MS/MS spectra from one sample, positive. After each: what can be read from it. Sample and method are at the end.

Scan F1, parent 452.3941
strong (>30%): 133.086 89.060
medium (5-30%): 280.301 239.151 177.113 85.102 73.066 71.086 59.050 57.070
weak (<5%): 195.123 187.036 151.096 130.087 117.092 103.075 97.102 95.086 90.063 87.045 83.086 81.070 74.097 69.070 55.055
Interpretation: Tentatively CCCCCCCCCCCCCCOCCOCCOCCOCCOCCO or a related isomer (C24H50O6, [M+NH4]+). Class: Organooxygen compounds.
Structure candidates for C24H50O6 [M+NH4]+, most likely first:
  CCCCCCCCCCCCCCOCCOCCOCCOCCOCCO: 53%
  other: 47%
Peak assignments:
  m/z 85.102 C6H13+
  m/z 73.066 C4H9O+
  m/z 71.086 C5H11+
  m/z 69.070 C5H9+
  m/z 59.050 C3H7O+
  m/z 57.070 C4H9+

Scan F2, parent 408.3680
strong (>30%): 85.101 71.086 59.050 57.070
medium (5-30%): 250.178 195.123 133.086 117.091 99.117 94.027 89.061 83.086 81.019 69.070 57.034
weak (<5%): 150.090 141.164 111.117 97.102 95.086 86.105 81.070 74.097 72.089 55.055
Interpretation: Tentatively 2-[2-[2-(2-tetradecoxyethoxy)ethoxy]ethoxy]ethanol, CCCCCCCCCCCCCCOCCOCCOCCOCCO or a related isomer (C22H46O5, [M+NH4]+). Class: Organooxygen compounds.
Structure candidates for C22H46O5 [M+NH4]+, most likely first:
  2-[2-[2-(2-tetradecoxyethoxy)ethoxy]ethoxy]ethanol, CCCCCCCCCCCCCCOCCOCCOCCOCCO: 38%
  1-[2-[2-[2-(2-methoxyethoxy)ethoxy]ethoxy]ethoxy]tridecane, CCCCCCCCCCCCCOCCOCCOCCOCCOC: 4%
  other: 58%
Peak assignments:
  m/z 195.123 C8H19O5+
  m/z 141.164 C10H21+
  m/z 117.091 C6H13O2+
  m/z 99.117 C7H15+
  m/z 97.102 C7H13+
  m/z 85.101 C6H13+
  m/z 83.086 C6H11+
  m/z 81.019 CH5O4+
  m/z 71.086 C5H11+
  m/z 69.070 C5H9+
  m/z 59.050 C3H7O+
  m/z 57.070 C4H9+
  m/z 57.034 C3H5O+

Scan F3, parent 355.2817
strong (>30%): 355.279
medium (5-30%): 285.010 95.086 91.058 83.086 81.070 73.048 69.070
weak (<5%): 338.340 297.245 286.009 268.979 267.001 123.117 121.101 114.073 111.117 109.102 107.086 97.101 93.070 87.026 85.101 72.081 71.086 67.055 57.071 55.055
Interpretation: Low-mass fragments fit 123.117 C9H15+, 111.117 C8H15+, 109.102 C8H13+, 97.101 C7H13+, 95.086 C7H11+, 93.070 C7H9+, 83.086 C6H11+, 81.070 C6H9+, 71.086 C5H11+, 69.070 C5H9+, 67.055 C5H7+, 57.071 C4H9+, 55.055 C4H7+. No confident formula. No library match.

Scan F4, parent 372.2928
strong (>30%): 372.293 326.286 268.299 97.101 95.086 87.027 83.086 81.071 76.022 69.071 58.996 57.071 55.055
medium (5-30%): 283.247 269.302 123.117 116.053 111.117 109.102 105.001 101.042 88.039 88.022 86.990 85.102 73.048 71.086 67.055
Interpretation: Likely formula C21H41NO2S ([M+H]+, ion C21H42NO2S+). Class: Carboxylic acids and derivatives.
Structure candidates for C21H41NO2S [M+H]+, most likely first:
  CCCCCCCCCCCCCCCCCC1NC(C(=O)O)CS1 (in silico): 20%
  other: 80%
Peak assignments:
  m/z 372.293 C21H42NO2S+ (precursor)
  m/z 283.247 C18H35S+
  m/z 123.117 C9H15+
  m/z 116.053 C5H10NS+
  m/z 111.117 C8H15+
  m/z 109.102 C8H13+
  m/z 105.001 C3H5O2S+
  m/z 101.042 C5H9S+
  m/z 97.101 C7H13+
  m/z 95.086 C7H11+
  m/z 88.039 C3H6NO2+
  m/z 88.022 C3H6NS+
  m/z 87.027 C4H7S+
  m/z 86.990 C3H3OS+
  m/z 85.102 C6H13+
  m/z 83.086 C6H11+
  m/z 81.071 C6H9+
  m/z 76.022 C2H6NS+
  m/z 71.086 C5H11+
  m/z 69.071 C5H9+
  m/z 67.055 C5H7+
  m/z 58.996 C2H3S+
  m/z 57.071 C4H9+
  m/z 55.055 C4H7+

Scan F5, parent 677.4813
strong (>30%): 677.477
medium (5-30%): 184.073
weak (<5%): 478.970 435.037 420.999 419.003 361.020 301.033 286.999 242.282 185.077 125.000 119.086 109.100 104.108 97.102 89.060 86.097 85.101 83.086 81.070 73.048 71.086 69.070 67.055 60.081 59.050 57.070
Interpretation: Low-mass fragments fit 89.060 C4H9O2+, 86.097 C5H12N+, 71.086 C5H11+, 60.081 C3H10N+, 57.070 C4H9+. No confident formula. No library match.

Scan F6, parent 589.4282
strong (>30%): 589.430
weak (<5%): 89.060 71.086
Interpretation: Likely formula C30H62O9 ([M+Na]+, ion C30H62NaO9+). Class: Organooxygen compounds. Another ion of the same compound would help confirm this.
Peak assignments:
  m/z 589.430 C30H62NaO9+ (precursor)
  m/z 89.060 C4H9O2+
  m/z 71.086 C5H11+

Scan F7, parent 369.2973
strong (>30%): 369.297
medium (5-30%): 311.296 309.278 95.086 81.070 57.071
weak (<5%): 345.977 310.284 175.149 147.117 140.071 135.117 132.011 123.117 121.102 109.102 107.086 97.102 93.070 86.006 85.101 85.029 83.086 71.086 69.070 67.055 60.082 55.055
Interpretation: Losses from the precursor: C2H4O2 to 309.278. Low-mass fragments fit 147.117 C11H15+, 123.117 C9H15+, 121.102 C9H13+, 109.102 C8H13+, 107.086 C8H11+, 97.102 C7H13+, 95.086 C7H11+, 93.070 C7H9+, 85.101 C6H13+, 85.029 C4H5O2+, 83.086 C6H11+, 81.070 C6H9+, 71.086 C5H11+, 69.070 C5H9+, 67.055 C5H7+, 60.082 C3H10N+, 57.071 C4H9+, 55.055 C4H7+. Ranked ion formulas (unconfirmed): C20H42NaO4+ (79% of fragment height). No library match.

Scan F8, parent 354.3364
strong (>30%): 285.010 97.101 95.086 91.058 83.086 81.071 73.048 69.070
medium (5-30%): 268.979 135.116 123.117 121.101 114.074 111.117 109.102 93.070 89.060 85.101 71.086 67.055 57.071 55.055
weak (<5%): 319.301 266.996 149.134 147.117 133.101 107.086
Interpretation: Ion formula probably C22H44NO2+.
Peak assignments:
  m/z 319.301 C22H39O+
  m/z 149.134 C11H17+
  m/z 147.117 C11H15+
  m/z 135.116 C10H15+
  m/z 133.101 C10H13+
  m/z 123.117 C9H15+
  m/z 121.101 C9H13+
  m/z 111.117 C8H15+
  m/z 109.102 C8H13+
  m/z 107.086 C8H11+
  m/z 97.101 C7H13+
  m/z 95.086 C7H11+
  m/z 93.070 C7H9+
  m/z 85.101 C6H13+
  m/z 83.086 C6H11+
  m/z 81.071 C6H9+
  m/z 71.086 C5H11+
  m/z 69.070 C5H9+
  m/z 67.055 C5H7+
  m/z 57.071 C4H9+
  m/z 55.055 C4H7+

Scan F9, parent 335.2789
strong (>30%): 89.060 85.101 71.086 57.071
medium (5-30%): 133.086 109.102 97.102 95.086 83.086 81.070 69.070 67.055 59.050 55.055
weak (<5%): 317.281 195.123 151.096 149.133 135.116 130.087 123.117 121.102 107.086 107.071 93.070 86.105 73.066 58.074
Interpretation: Tentatively 2-[2-[2-(2-decoxyethoxy)ethoxy]ethoxy]ethanol, CCCCCCCCCCOCCOCCOCCOCCO or a related isomer (C18H38O5, [M+H]+). Class: Organooxygen compounds.
Structure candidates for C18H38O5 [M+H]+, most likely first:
  2-[2-[2-(2-decoxyethoxy)ethoxy]ethoxy]ethanol, CCCCCCCCCCOCCOCCOCCOCCO: 66%
  other: 34%
Peak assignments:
  m/z 109.102 C8H13+
  m/z 107.071 C4H11O3+
  m/z 97.102 C7H13+
  m/z 95.086 C7H11+
  m/z 85.101 C6H13+
  m/z 83.086 C6H11+
  m/z 81.070 C6H9+
  m/z 71.086 C5H11+
  m/z 69.070 C5H9+
  m/z 67.055 C5H7+
  m/z 59.050 C3H7O+
  m/z 57.071 C4H9+
  m/z 55.055 C4H7+

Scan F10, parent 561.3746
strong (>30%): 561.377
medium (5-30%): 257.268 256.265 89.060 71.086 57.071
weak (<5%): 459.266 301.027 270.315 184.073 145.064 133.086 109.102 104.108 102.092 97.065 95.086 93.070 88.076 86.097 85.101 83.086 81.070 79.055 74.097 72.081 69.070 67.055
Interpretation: Low-mass fragments fit 133.086 C6H13O3+, 109.102 C8H13+, 104.108 C5H14NO+, 102.092 C5H12NO+, 97.065 C6H9O+, 95.086 C7H11+, 93.070 C7H9+, 89.060 C4H9O2+, 88.076 C4H10NO+, 86.097 C5H12N+, 85.101 C6H13+, 83.086 C6H11+, 81.070 C6H9+, 79.055 C6H7+, 74.097 C4H12N+, 72.081 C4H10N+, 71.086 C5H11+, 69.070 C5H9+, 67.055 C5H7+, 57.071 C4H9+. No confident formula. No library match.

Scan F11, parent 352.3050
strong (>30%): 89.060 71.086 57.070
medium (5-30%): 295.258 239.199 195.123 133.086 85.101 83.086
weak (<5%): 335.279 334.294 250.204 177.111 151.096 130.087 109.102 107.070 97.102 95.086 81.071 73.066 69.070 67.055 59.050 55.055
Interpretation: Tentatively 2-[2-[2-(2-decoxyethoxy)ethoxy]ethoxy]ethanol, CCCCCCCCCCOCCOCCOCCOCCO or a related isomer (C18H38O5, [M+NH4]+). Class: Organooxygen compounds.
Structure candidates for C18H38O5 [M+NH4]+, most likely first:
  2-[2-[2-(2-decoxyethoxy)ethoxy]ethoxy]ethanol, CCCCCCCCCCOCCOCCOCCOCCO: 57%
  2-[2-[2-[2-(8-methylnonoxy)ethoxy]ethoxy]ethoxy]ethanol, CC(C)CCCCCCCOCCOCCOCCOCCO: 8%
  other: 35%
Peak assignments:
  m/z 195.123 C8H19O5+
  m/z 107.070 C4H11O3+
  m/z 95.086 C7H11+
  m/z 85.101 C6H13+
  m/z 83.086 C6H11+
  m/z 71.086 C5H11+
  m/z 69.070 C5H9+
  m/z 57.070 C4H9+

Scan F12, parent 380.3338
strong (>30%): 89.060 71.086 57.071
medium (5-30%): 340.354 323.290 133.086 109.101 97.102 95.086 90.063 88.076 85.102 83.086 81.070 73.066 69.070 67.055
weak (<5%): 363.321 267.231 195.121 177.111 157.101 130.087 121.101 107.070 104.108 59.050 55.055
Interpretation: Low-mass fragments fit 133.086 C6H13O3+, 109.101 C8H13+, 97.102 C7H13+, 95.086 C7H11+, 89.060 C4H9O2+, 88.076 C4H10NO+, 85.102 C6H13+, 83.086 C6H11+, 81.070 C6H9+, 71.086 C5H11+, 69.070 C5H9+, 67.055 C5H7+, 57.071 C4H9+. No confident formula. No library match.

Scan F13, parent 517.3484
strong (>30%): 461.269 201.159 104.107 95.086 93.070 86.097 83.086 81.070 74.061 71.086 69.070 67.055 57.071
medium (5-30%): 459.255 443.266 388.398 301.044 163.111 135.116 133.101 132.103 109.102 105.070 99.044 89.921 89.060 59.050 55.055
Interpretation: Low-mass fragments fit 132.103 C6H14NO2+, 109.102 C8H13+, 105.070 C8H9+, 104.107 C5H14NO+, 99.044 C5H7O2+, 95.086 C7H11+, 93.070 C7H9+, 89.060 C4H9O2+, 86.097 C5H12N+, 83.086 C6H11+, 81.070 C6H9+, 74.061 C3H8NO+, 71.086 C5H11+, 69.070 C5H9+, 67.055 C5H7+, 59.050 C3H7O+, 57.071 C4H9+, 55.055 C4H7+. Ranked ion formulas (unconfirmed): C26H49N2O8+ (82% of fragment height). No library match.

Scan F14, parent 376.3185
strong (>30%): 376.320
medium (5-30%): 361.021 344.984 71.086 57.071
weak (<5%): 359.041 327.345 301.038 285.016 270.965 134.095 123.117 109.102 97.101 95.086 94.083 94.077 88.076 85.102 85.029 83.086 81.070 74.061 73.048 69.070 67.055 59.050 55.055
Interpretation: Low-mass fragments fit 123.117 C9H15+, 109.102 C8H13+, 97.101 C7H13+, 95.086 C7H11+, 88.076 C4H10NO+, 85.102 C6H13+, 85.029 C4H5O2+, 83.086 C6H11+, 81.070 C6H9+, 74.061 C3H8NO+, 71.086 C5H11+, 69.070 C5H9+, 67.055 C5H7+, 59.050 C3H7O+, 57.071 C4H9+, 55.055 C4H7+. No confident formula. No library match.

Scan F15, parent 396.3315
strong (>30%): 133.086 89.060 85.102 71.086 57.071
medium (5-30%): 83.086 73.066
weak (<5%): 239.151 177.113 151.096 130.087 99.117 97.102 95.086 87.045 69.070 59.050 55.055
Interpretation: Tentatively 2-[2-[2-[2-(2-decoxyethoxy)ethoxy]ethoxy]ethoxy]ethanol, CCCCCCCCCCOCCOCCOCCOCCOCCO or a related isomer (C20H42O6, [M+NH4]+). Class: Organooxygen compounds.
Structure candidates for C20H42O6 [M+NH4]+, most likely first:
  2-[2-[2-[2-(2-decoxyethoxy)ethoxy]ethoxy]ethoxy]ethanol, CCCCCCCCCCOCCOCCOCCOCCOCCO: 34%
  other: 66%
Peak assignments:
  m/z 133.086 C6H13O3+
  m/z 89.060 C4H9O2+
  m/z 85.102 C6H13+
  m/z 83.086 C6H11+
  m/z 73.066 C4H9O+
  m/z 71.086 C5H11+
  m/z 69.070 C5H9+
  m/z 57.071 C4H9+

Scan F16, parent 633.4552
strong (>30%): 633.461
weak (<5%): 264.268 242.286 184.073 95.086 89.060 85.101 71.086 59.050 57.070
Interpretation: Low-mass fragments fit 95.086 C7H11+, 89.060 C4H9O2+, 85.101 C6H13+, 71.086 C5H11+, 59.050 C3H7O+, 57.070 C4H9+. No confident formula. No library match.

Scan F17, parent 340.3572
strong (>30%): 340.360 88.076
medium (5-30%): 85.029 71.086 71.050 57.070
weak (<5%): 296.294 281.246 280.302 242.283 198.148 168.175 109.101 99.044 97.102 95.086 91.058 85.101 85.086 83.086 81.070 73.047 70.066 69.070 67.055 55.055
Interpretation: Likely formula C22H45NO ([M+H]+, ion C22H46NO+).
Peak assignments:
  m/z 340.360 C22H46NO+ (precursor)
  m/z 95.086 C7H11+
  m/z 88.076 C4H10NO+
  m/z 85.101 C6H13+
  m/z 83.086 C6H11+
  m/z 81.070 C6H9+
  m/z 71.086 C5H11+
  m/z 71.050 C4H7O+
  m/z 70.066 C4H8N+
  m/z 69.070 C5H9+
  m/z 57.070 C4H9+

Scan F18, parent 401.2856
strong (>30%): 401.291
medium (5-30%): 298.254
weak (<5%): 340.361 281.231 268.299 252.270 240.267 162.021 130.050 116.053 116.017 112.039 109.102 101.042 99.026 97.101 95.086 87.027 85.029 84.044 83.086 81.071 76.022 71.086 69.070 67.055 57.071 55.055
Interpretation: Low-mass fragments fit 130.050 C5H8NO3+, 112.039 C5H6NO2+, 109.102 C8H13+, 97.101 C7H13+, 95.086 C7H11+, 85.029 C4H5O2+, 84.044 C4H6NO+, 83.086 C6H11+, 81.071 C6H9+, 71.086 C5H11+, 69.070 C5H9+, 67.055 C5H7+, 57.071 C4H9+, 55.055 C4H7+. No confident formula. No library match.

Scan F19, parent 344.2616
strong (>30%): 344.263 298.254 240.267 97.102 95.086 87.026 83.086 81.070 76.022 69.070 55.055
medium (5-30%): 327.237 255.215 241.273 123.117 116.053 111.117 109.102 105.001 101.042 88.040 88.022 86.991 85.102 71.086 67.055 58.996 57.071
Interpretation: Likely formula C19H37NO2S ([M+H]+, ion C19H38NO2S+). Class: Carboxylic acids and derivatives.
Structure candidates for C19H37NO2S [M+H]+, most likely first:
  CCCCCCCCCCCCCCCC1NC(C(=O)O)CS1 (in silico): 21%
  other: 79%
Peak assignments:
  m/z 344.263 C19H38NO2S+ (precursor)
  m/z 327.237 C19H35O2S+
  m/z 255.215 C16H31S+
  m/z 123.117 C9H15+
  m/z 116.053 C5H10NS+
  m/z 111.117 C8H15+
  m/z 109.102 C8H13+
  m/z 105.001 C3H5O2S+
  m/z 101.042 C5H9S+
  m/z 97.102 C7H13+
  m/z 95.086 C7H11+
  m/z 88.040 C3H6NO2+
  m/z 88.022 C3H6NS+
  m/z 87.026 C4H7S+
  m/z 86.991 C3H3OS+
  m/z 85.102 C6H13+
  m/z 83.086 C6H11+
  m/z 81.070 C6H9+
  m/z 76.022 C2H6NS+
  m/z 71.086 C5H11+
  m/z 69.070 C5H9+
  m/z 67.055 C5H7+
  m/z 58.996 C2H3S+
  m/z 57.071 C4H9+
  m/z 55.055 C4H7+

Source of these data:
Study organism: Rattus norvegicus
Acquired on: Thermo Q Exactive HF-X Orbitrap
Method: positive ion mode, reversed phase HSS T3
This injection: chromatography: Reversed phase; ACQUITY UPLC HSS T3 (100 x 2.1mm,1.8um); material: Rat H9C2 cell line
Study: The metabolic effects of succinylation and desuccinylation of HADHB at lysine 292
